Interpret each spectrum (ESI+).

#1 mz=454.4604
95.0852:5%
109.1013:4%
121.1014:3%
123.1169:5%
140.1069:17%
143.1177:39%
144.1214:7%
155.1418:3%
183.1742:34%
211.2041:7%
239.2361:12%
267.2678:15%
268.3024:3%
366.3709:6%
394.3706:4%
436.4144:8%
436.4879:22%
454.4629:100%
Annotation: Tentative composition C29H60NO2+. This ion alone may not settle the call. Confidence 0.80. Retention time: 2493 s.
Fragment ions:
m/z 95.0852 C7H11+
m/z 109.1013 C8H13+
m/z 121.1014 C9H13+
m/z 123.1169 C9H15+
m/z 155.1418 C10H19O+
m/z 183.1742 C12H23O+
m/z 211.2041 C14H27O+
m/z 239.2361 C16H31O+
m/z 267.2678 C18H35O+
m/z 366.3709 C24H48NO+ (C5H12O lost)
m/z 454.4629 C29H60NO2+ (precursor)

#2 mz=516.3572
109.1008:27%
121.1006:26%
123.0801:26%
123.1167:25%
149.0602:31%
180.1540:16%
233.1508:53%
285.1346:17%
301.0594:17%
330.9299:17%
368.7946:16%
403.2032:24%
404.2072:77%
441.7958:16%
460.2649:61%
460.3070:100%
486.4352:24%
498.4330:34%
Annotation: Small ions: 123.1167 C9H15+, 109.1008 C8H13+. No formula scored well. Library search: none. Retention time: 2496 s.

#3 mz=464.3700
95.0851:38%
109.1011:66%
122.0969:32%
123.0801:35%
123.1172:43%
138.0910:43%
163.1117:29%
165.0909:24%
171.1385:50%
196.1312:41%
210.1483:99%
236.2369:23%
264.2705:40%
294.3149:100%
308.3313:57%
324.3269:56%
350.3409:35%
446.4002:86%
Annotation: Small ions: 123.1172 C9H15+, 122.0969 C8H12N+, 109.1011 C8H13+, 95.0851 C7H11+. No formula scored well. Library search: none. Retention time: 2500 s.

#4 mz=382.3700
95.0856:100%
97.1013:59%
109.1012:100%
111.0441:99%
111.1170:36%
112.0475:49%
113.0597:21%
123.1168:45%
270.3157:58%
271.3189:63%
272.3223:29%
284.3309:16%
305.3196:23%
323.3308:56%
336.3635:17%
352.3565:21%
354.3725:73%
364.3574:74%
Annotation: Precursor loses CH2O2 to 336.3635. Tentative formulas, best first: C24H48NO2+ (82% of fragment height). If right, neutral C24H47NO2, [M+H]+. If C24H48NO2+: main product ions: 364.3574 C24H46NO+, 354.3725 C23H48NO+, 352.3565 C23H46NO+, 336.3635 C23H46N+, 323.3308 C22H43O+, 305.3196 C22H41+, 284.3309 C19H42N+, 270.3157 C18H40N+, 123.1168 C9H15+, 113.0597 C6H9O2+, 111.1170 C8H15+, 111.0441 C6H7O2+, 109.1012 C8H13+, 97.1013 C7H13+, 95.0856 C7H11+. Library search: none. Retention time: 2495 s.

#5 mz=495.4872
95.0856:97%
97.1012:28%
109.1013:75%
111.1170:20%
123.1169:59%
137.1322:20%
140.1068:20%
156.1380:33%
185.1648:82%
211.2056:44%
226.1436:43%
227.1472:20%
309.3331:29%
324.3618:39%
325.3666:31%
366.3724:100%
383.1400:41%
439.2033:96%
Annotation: Small ions: 137.1322 C10H17+, 123.1169 C9H15+, 111.1170 C8H15+, 109.1013 C8H13+, 97.1012 C7H13+, 95.0856 C7H11+. No formula scored well. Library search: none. Retention time: 2480 s.

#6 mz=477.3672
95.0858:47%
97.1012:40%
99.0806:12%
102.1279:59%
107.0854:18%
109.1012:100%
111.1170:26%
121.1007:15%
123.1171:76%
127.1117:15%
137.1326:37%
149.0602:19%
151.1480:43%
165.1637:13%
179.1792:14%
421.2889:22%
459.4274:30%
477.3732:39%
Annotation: Small ions: 165.1637 C12H21+, 151.1480 C11H19+, 137.1326 C10H17+, 123.1171 C9H15+, 111.1170 C8H15+, 109.1012 C8H13+, 107.0854 C8H11+, 102.1279 C6H16N+, 97.1012 C7H13+, 95.0858 C7H11+. Tentative formulas, best first: C28H49N2O4+ (84% of fragment height). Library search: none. Retention time: 2485 s.

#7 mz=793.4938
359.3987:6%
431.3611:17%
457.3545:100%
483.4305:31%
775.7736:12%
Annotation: Tentative composition C42H75NaO10P+. Retention time: 2503 s.

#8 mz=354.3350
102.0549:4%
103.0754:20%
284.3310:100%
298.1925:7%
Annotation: Ion C22H44NO2+, likely [M+H]+ of C22H43NO2; structure open. Confidence 0.73. Retention time: 2486 s.
Fragment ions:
m/z 103.0754 C5H11O2+
m/z 284.3310 C19H42N+ (C3H2O2 lost)

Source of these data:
Species: Homo sapiens
Acquired on: LTQ Orbitrap Velos
Method: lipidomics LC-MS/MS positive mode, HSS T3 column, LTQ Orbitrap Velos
Material: primary human airway epithelial cells
Time: 12 h
Treatment: mock infection
Dataset: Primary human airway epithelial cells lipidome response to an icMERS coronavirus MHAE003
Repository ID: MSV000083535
